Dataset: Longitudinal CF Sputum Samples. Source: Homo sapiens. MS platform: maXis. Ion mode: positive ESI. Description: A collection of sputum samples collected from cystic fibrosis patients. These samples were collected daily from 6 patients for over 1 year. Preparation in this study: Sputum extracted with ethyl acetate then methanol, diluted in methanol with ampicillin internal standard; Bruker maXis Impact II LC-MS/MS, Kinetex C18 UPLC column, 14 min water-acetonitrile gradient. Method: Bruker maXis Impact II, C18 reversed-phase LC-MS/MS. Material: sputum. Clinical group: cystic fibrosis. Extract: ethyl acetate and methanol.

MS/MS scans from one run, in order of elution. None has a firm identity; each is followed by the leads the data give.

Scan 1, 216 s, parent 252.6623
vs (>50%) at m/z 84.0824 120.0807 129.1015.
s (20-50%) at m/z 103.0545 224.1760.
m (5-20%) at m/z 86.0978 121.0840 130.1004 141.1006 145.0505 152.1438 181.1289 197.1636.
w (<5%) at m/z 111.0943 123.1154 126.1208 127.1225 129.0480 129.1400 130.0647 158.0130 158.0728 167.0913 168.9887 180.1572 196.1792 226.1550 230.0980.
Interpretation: Unknown.

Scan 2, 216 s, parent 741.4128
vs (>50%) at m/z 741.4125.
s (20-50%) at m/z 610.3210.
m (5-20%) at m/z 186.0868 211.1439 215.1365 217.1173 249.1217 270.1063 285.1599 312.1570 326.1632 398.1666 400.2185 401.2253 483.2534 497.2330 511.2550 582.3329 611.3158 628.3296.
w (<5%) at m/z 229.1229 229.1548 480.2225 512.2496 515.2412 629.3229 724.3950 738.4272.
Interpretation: No confident match or formula.

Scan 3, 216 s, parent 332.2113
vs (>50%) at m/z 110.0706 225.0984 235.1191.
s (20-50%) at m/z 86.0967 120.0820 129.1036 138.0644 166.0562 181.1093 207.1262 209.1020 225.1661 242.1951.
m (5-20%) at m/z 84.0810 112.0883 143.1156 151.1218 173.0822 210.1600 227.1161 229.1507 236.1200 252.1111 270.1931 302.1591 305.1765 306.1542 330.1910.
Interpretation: Low-mass fragments fit 151.1218 C9H15N2+, 110.0706 C5H8N3+, 86.0967 C5H12N+, 84.0810 C5H10N+. Commonly read as 110.0706 (histidine immonium), 86.0967 (leucine or isoleucine immonium), though other structures fit.

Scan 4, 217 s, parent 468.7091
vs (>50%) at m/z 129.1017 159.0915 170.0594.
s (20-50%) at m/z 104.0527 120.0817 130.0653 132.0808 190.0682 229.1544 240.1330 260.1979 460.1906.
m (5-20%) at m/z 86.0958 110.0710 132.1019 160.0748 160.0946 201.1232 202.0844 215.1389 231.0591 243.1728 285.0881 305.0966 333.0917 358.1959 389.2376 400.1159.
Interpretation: Low-mass fragments fit 159.0915 C10H11N2+, 132.1019 C6H14NO2+, 132.0808 C9H10N+, 130.0653 C9H8N+, 86.0958 C5H12N+. Commonly read as 159.0915 (tryptophan immonium), 130.0653 (indole methylene), though other structures fit.

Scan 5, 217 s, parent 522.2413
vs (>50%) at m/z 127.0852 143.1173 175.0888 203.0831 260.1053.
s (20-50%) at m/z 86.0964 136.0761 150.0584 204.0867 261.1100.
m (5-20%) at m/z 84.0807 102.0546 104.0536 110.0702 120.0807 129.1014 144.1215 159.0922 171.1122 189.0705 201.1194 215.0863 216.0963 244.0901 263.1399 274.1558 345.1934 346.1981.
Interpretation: Ion formula probably C21H40N5O6S2+.
Peak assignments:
  345.1934 C15H29N4O3S+
  189.0705 C15H9+
  175.0888 C7H15N2OS+
  171.1122 C8H15N2O2+
  159.0922 C10H11N2+
  150.0584 C5H12NO2S+
  143.1173 C7H15N2O+
  136.0761 C8H10NO+
  129.1014 C6H13N2O+
  120.0807 C8H10N+
  110.0702 C5H8N3+
  104.0536 C4H10NS+
  102.0546 C4H8NO2+
  86.0964 C5H12N+
  84.0807 C5H10N+

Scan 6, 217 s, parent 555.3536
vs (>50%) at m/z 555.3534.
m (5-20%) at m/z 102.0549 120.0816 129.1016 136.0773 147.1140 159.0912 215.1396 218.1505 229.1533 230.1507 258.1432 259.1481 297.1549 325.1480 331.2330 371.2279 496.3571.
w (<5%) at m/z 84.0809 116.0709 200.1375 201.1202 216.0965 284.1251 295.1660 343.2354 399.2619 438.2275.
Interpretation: Low-mass fragments fit 159.0912 C10H11N2+, 116.0709 C5H10NO2+, 102.0549 C4H8NO2+, 84.0809 C5H10N+. Commonly read as 159.0912 (tryptophan immonium), 84.0809 (lysine or pipecolate immonium), though other structures fit.

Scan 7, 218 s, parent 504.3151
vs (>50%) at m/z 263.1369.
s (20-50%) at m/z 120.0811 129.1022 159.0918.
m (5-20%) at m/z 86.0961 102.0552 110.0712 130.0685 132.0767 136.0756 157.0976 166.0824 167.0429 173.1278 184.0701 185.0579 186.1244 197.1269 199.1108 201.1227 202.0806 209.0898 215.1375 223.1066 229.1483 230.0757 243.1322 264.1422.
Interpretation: Low-mass fragments fit 136.0756 C8H10NO+, 129.1022 C6H13N2O+, 120.0811 C8H10N+, 102.0552 C4H8NO2+, 86.0961 C5H12N+. Commonly read as 120.0811 (phenylalanine immonium), though other structures fit.

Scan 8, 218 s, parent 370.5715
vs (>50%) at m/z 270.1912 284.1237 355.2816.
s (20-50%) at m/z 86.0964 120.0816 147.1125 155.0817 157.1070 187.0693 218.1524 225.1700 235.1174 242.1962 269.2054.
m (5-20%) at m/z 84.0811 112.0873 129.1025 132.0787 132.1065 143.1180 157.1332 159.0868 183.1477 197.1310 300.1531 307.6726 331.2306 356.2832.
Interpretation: Low-mass fragments fit 157.1070 C6H13N4O+, 147.1125 C6H15N2O2+, 143.1180 C7H15N2O+, 129.1025 C6H13N2O+, 86.0964 C5H12N+, 84.0811 C5H10N+. Commonly read as 86.0964 (leucine or isoleucine immonium), though other structures fit.

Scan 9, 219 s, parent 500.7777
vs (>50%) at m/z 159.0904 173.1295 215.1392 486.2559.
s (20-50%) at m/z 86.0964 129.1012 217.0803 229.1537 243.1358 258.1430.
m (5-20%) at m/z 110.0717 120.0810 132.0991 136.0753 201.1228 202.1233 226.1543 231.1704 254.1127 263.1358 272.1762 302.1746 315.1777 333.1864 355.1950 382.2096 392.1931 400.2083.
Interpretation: Low-mass fragments fit 159.0904 C10H11N2+, 120.0810 C8H10N+, 86.0964 C5H12N+. Commonly read as 159.0904 (tryptophan immonium), 120.0810 (phenylalanine immonium), 86.0964 (leucine or isoleucine immonium), though other structures fit.

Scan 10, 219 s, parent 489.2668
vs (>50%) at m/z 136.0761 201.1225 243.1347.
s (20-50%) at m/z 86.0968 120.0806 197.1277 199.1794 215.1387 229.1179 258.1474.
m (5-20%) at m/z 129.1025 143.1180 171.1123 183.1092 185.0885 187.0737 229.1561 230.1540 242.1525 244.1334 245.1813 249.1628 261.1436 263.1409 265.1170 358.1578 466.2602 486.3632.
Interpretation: Ion formula probably C25H37N4O6+. The call may need more than this one scan.
Peak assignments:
  265.1170 C13H17N2O4+
  261.1436 C11H21N2O5+
  258.1474 C16H20NO2+
  249.1628 C19H21+
  244.1334 C15H18NO2+
  243.1347 C11H19N2O4+
  242.1525 C16H20NO+
  230.1540 C15H20NO+
  229.1561 C14H19N3+•
  229.1179 C10H17N2O4+
  215.1387 C10H19N2O3+
  201.1225 C9H17N2O3+
  199.1794 C11H23N2O+
  197.1277 C10H17N2O2+
  187.0737 C10H9N3O+•
  183.1092 C4H15N4O4+
  171.1123 C8H15N2O2+
  143.1180 C7H15N2O+
  136.0761 C8H10NO+
  129.1025 C6H13N2O+
  120.0806 C8H10N+
  86.0968 C5H12N+

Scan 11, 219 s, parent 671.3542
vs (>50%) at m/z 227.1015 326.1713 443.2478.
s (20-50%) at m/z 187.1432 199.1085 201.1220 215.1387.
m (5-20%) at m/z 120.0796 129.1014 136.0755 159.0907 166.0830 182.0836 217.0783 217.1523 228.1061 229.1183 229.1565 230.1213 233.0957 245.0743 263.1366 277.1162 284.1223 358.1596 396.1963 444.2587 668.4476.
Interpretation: Low-mass fragments fit 159.0907 C10H11N2+, 136.0755 C8H10NO+, 120.0796 C8H10N+. Commonly read as 159.0907 (tryptophan immonium), 120.0796 (phenylalanine immonium), though other structures fit.

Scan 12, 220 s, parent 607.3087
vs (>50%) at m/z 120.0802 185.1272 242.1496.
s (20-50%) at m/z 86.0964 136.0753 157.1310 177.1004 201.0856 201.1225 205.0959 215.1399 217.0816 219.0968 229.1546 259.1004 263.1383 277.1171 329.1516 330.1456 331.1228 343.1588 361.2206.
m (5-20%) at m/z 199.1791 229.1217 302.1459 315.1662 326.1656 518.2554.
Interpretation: Likely formula C28H42N6O9 ([M+H]+, ion C28H43N6O9+).
Peak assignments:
  343.1588 C14H23N4O6+
  315.1662 C13H23N4O5+
  302.1459 C11H20N5O5+
  277.1171 C14H17N2O4+
  263.1383 C14H19N2O3+
  242.1496 C11H20N3O3+
  229.1546 C11H21N2O3+
  229.1217 C15H17O2+
  219.0968 C8H15N2O5+
  215.1399 C13H17N3+•
  205.0959 C11H13N2O2+
  201.1225 C9H17N2O3+
  201.0856 C8H13N2O4+
  199.1791 C11H23N2O+
  185.1272 C9H17N2O2+
  177.1004 C8H11N5+•
  136.0753 C8H10NO+
  120.0802 C8H10N+
  86.0964 C5H12N+

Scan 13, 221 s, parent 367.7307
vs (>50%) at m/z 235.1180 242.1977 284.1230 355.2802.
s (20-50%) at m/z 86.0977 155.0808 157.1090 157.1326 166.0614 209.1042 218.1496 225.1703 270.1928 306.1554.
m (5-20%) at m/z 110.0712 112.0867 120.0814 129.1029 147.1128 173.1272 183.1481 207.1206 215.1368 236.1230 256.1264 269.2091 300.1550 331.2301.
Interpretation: Not annotated.

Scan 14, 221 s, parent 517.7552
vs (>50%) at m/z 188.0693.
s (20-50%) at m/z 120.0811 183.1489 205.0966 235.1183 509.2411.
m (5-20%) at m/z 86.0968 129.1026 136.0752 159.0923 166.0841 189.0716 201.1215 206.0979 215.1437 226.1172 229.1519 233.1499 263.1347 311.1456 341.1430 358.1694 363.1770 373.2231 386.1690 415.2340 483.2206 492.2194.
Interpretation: Low-mass fragments fit 129.1026 C6H13N2O+, 120.0811 C8H10N+, 86.0968 C5H12N+. Commonly read as 120.0811 (phenylalanine immonium), though other structures fit.

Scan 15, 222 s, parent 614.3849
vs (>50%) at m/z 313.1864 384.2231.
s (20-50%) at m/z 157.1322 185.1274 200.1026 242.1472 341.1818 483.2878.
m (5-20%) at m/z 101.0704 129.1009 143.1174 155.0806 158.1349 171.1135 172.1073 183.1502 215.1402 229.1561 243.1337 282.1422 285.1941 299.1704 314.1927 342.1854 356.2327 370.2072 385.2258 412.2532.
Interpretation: Tentatively CCC(C)C(NC(=O)C(NC(=O)C(C)NC(=O)C(C)N)C(C)C)C(=O)NC(CCC(N)=O)C(=O)NC(CC(C)C)C(=O)O or a related isomer (C28H51N7O8, [M+H]+).
Peak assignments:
  412.2532 C19H34N5O5+
  384.2231 C17H30N5O5+
  370.2072 C16H28N5O5+
  341.1818 C15H25N4O5+
  242.1472 C9H18N6O2+•
  229.1561 C14H19N3+•
  215.1402 C13H17N3+•
  200.1026 C8H14N3O3+
  185.1274 C9H17N2O2+
  172.1073 C7H14N3O2+
  157.1322 C8H17N2O+
  155.0806 C7H11N2O2+
  143.1174 C7H15N2O+
  101.0704 C4H9N2O+

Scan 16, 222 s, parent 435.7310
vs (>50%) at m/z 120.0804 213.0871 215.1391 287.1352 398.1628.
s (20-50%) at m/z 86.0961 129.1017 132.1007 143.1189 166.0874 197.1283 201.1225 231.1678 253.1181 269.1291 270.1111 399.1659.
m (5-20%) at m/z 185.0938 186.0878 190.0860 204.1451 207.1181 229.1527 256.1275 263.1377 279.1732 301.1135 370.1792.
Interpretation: Low-mass fragments fit 120.0804 C8H10N+, 86.0961 C5H12N+. Commonly read as 120.0804 (phenylalanine immonium), 86.0961 (leucine or isoleucine immonium), though other structures fit.

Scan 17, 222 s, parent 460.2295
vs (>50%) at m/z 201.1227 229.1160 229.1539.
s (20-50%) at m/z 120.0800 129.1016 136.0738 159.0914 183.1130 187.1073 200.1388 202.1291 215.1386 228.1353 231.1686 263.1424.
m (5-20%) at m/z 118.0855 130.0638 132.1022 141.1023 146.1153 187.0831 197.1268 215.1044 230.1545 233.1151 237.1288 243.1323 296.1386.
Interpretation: Low-mass fragments fit 159.0914 C10H11N2+, 141.1023 C7H13N2O+, 132.1022 C6H14NO2+, 120.0800 C8H10N+, 118.0855 C5H12NO2+. Commonly read as 159.0914 (tryptophan immonium), 120.0800 (phenylalanine immonium), though other structures fit.

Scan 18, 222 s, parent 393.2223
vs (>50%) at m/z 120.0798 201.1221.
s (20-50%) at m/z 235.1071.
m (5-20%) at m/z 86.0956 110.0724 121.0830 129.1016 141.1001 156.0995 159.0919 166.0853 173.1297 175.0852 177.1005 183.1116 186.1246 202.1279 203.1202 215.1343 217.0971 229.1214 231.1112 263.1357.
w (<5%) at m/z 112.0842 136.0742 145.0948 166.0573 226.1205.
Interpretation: Low-mass fragments fit 120.0798 C8H10N+, 86.0956 C5H12N+. Commonly read as 120.0798 (phenylalanine immonium), though other structures fit.

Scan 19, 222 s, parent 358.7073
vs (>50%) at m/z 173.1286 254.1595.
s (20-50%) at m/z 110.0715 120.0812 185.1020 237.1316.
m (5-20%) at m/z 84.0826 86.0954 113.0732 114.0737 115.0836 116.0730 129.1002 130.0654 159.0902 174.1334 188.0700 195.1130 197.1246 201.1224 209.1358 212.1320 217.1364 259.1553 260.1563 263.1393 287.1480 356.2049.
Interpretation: Low-mass fragments fit 130.0654 C9H8N+, 120.0812 C8H10N+, 86.0954 C5H12N+. Commonly read as 120.0812 (phenylalanine immonium), though other structures fit.
